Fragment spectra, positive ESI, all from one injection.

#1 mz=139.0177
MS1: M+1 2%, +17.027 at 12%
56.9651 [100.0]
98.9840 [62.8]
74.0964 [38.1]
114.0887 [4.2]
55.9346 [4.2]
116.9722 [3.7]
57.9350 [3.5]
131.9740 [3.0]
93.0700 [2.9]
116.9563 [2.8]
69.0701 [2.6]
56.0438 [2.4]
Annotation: Likely inorganic or metal-containing ion. Observed at 650 s. Energy setting: 40.

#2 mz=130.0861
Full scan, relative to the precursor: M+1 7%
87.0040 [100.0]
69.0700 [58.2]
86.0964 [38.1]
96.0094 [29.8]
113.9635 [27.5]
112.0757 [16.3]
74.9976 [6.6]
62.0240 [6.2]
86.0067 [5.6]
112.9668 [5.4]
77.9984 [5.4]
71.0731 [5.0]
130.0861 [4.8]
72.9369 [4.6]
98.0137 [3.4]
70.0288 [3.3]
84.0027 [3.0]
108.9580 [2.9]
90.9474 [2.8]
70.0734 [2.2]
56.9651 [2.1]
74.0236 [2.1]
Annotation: Likely formula C6H11NO2 ([M+H]+, ion C6H12NO2+). Much of the strong signal is not assigned to this ion. Observed at 651 s. Energy setting: 40.

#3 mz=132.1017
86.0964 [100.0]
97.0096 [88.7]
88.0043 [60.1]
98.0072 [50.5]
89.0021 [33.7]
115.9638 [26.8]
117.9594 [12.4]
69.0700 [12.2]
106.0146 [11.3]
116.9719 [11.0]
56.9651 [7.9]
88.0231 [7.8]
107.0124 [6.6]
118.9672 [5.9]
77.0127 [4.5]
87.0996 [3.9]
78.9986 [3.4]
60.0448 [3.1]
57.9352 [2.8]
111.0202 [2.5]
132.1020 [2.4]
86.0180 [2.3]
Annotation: Likely formula C6H13NO2 ([M+H]+, ion C6H14NO2+). Much of the strong signal is not assigned to this ion. The spectrum may be mixed. Observed at 651 s. Energy setting: 40.

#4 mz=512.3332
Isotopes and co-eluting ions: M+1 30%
184.0732 [100.0] [C5H15NO4P+]
124.9998 [26.8] [C2H6O4P+]
86.0963 [15.6] [C5H12N+]
60.0810 [8.3] [C3H10N+]
151.9254 [8.0]
174.9661 [6.8]
356.9757 [6.7]
169.1904 [6.0]
Annotation: Likely formula C24H50NO8P ([M+H]+, ion C24H51NO8P+). Observed at 652 s. Energy setting: 40.
Possible structures for C24H51NO8P [M]+ (probability): CCCCCCCCCCCCCCCC(=O)OC(COO)COP(=O)(O)OCC[N+](C)(C)C, p=5%; none of these, p=95%

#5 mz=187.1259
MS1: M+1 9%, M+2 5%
88.0215 [100.0] [C3H6NS+ (loss of C6H13N)]
83.0855 [31.2] [C6H11+ (*C1CCCCC1)]
118.9675 [17.6]
187.1256 [17.4] [precursor]
55.0546 [16.5] [C4H7+]
84.9598 [13.3]
119.9749 [10.4]
105.0484 [4.1] [C3H9N2S+ (loss of C6H10)]
56.9649 [2.8]
102.9705 [2.1]
59.9307 [1.8]
81.0698 [1.7]
103.0563 [1.5]
116.8517 [1.5]
69.9182 [1.4]
Annotation: Likely 3-cyclohexyl-1,1-dimethylthiourea, CN(C)C(=S)NC1CCCCC1 (C9H18N2S, [M+H]+). Observed at 652 s. Energy setting: 40.
Possible structures for C9H18N2S [M+H]+ (probability): 3-cyclohexyl-1,1-dimethylthiourea, CN(C)C(=S)NC1CCCCC1, p=72%; none of these, p=28%

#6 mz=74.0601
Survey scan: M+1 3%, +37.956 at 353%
74.0601 [100.0] [precursor]
56.0498 [39.3] [C3H6N+ (loss of H2O)]
57.0339 [2.7] [C3H5O+ (loss of NH3)]
Annotation: Tentatively Aminoacetone, CC(=O)CN (C3H7NO, [M+H]+). Observed at 652 s. Energy setting: 40.
Possible structures for C3H7NO [M+H]+ (probability): Aminoacetone, CC(=O)CN, p=52%; none of these, p=48%

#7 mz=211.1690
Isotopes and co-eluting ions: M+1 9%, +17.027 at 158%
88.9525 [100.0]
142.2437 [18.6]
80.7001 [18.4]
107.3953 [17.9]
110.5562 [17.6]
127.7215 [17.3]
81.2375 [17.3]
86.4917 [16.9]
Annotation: Tentative composition C13H23O2+. A better scan would help confirm this. Much of the strong signal is not assigned to this ion. Observed at 653 s. Energy setting: 40.

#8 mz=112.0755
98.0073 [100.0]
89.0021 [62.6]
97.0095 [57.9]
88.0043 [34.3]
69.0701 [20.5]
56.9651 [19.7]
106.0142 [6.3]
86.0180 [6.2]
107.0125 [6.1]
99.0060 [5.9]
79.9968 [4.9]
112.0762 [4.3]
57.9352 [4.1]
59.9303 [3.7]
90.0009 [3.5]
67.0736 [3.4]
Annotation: Ion formula C6H10NO+; adduct and structure open. May be an in-source fragment. Much of the strong signal is not assigned to this ion. The spectrum may be mixed. Observed at 653 s. Energy setting: 40.

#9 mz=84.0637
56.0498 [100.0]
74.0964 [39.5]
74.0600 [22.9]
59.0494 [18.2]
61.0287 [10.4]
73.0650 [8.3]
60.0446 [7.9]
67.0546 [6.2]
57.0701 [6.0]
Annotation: Likely formula C4H6N2 ([M+H]+, ion C4H7N2+). What was isolated is the M+1 isotope of that ion. Observed at 653 s. Energy setting: 40.

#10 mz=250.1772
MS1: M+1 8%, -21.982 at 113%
250.1780 [100.0] [precursor]
59.0495 [45.0] [C3H7O+]
58.0654 [21.0] [C3H8N+]
54.0681 [19.9]
83.9272 [19.0]
85.1159 [17.9]
Annotation: Tentative composition C13H25NNaO2+. This ion alone may not settle the call. Observed at 653 s. Energy setting: 40.

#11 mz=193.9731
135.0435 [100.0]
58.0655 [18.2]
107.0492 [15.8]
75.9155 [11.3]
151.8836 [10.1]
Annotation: No confident match or formula. The spectrum may be mixed. Observed at 654 s. Energy setting: 40.

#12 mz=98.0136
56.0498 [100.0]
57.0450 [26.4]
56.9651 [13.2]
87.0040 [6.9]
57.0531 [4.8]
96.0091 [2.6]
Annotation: No confident match or formula. The spectrum may be mixed. Observed at 655 s. Energy setting: 40.

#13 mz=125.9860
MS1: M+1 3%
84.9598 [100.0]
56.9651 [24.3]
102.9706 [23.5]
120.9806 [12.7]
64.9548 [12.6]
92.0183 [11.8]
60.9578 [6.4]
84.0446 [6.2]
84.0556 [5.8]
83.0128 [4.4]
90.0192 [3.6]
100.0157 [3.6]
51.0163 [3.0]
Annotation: Likely calcium adduct ion: CaC3H4NO2+. Observed at 657 s. Energy setting: 40.

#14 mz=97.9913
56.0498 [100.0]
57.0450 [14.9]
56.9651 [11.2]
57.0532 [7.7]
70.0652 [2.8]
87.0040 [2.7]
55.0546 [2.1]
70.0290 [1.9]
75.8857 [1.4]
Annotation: Unknown. The spectrum may be mixed. Observed at 657 s. Energy setting: 40.

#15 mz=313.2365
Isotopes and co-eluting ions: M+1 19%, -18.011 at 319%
295.2279 [100.0]
81.0700 [71.8] [C6H9+]
67.0543 [56.3] [C5H7+]
93.0698 [49.7] [C7H9+]
69.0700 [49.1] [C5H9+]
95.0855 [49.0] [C7H11+]
55.0544 [42.8] [C4H7+]
277.2159 [39.9] [C18H29O2+ (loss of 2 H2O)]
121.1008 [38.8] [C9H13+]
71.0855 [38.3] [C5H11+]
79.0543 [30.4] [C6H7+]
99.0800 [25.1] [C6H11O+]
141.1271 [24.0] [C9H17O+]
113.0960 [23.9] [C7H13O+]
84.9598 [13.5]
57.0700 [12.9] [C4H9+]
109.1011 [12.7] [C8H13+]
83.0853 [12.6] [C6H11+]
107.0854 [12.5] [C8H11+]
97.1015 [12.2] [C7H13+]
85.1011 [12.1] [C6H13+]
83.0487 [11.6] [C5H7O+]
Annotation: Ion formula C18H33O4+; adduct and structure open. Observed at 658 s. Energy setting: 40.
Possible structures for C18H32O4 [M+H]+ (probability): CCCCCC(=O)CCCC(=O)CCCCCCCC(=O)O (in silico), p=8%; none of these, p=92%

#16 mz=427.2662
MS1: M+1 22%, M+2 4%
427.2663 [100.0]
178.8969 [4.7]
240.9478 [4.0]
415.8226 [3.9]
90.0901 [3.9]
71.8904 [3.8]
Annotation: Ion formula C21H40NaO7+; adduct and structure open. This ion alone may not settle the call. Observed at 658 s. Energy setting: 40.

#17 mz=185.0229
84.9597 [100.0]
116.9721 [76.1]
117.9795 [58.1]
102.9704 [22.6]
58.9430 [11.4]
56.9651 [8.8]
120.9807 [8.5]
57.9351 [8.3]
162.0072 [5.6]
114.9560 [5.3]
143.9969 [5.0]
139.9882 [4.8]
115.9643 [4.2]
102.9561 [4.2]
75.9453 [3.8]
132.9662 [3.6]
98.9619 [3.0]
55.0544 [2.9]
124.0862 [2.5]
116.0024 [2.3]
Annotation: Likely inorganic or metal-containing ion. The spectrum may be mixed. Observed at 658 s. Energy setting: 40.

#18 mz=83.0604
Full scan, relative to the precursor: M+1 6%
83.0605 [100.0] [precursor]
56.0499 [24.0] [C3H6N+ (loss of HCN)]
53.9782 [10.4]
Annotation: Likely formula C4H6N2 ([M+H]+, ion C4H7N2+). A better scan would help confirm this. Observed at 660 s. Energy setting: 40.
Possible structures for C4H6N2 [M+H]+ (probability): Fomepizole, Cc1cn[nH]c1, p=34%; 4-methylimidazole, Cc1cnc[nH]1, p=6%; none of these, p=60%

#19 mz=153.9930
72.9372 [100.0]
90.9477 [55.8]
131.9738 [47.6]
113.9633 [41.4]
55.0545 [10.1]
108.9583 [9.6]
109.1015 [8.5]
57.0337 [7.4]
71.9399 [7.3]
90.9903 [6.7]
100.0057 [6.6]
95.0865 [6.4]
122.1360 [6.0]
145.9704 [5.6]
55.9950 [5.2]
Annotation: Likely inorganic or metal-containing ion. The spectrum may be mixed. Observed at 660 s. Energy setting: 40.

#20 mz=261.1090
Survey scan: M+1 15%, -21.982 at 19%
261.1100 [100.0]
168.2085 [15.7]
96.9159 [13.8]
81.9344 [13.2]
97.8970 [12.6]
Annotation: Tentative composition C13H18NaO4+. This ion alone may not settle the call. Observed at 661 s. Energy setting: 40.

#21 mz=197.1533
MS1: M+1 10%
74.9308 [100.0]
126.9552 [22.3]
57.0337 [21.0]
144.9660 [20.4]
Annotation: Tentative composition C12H21O2+. A better scan would help confirm this. Much of the strong signal is not assigned to this ion. Observed at 661 s. Energy setting: 40.

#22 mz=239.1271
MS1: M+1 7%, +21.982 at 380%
105.0336 [100.0] [C7H5O+]
59.0494 [68.6] [C3H7O+]
163.0753 [29.0] [C10H11O2+ (loss of C3H8O2)]
92.0762 [8.0]
200.8290 [7.7]
Annotation: Tentative composition C13H19O4+. Likely class: Benzene and substituted derivatives. Observed at 661 s. Energy setting: 40.

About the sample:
Species: Canis lupus familiaris
MS platform: Thermo Q Exactive Orbitrap
Sample: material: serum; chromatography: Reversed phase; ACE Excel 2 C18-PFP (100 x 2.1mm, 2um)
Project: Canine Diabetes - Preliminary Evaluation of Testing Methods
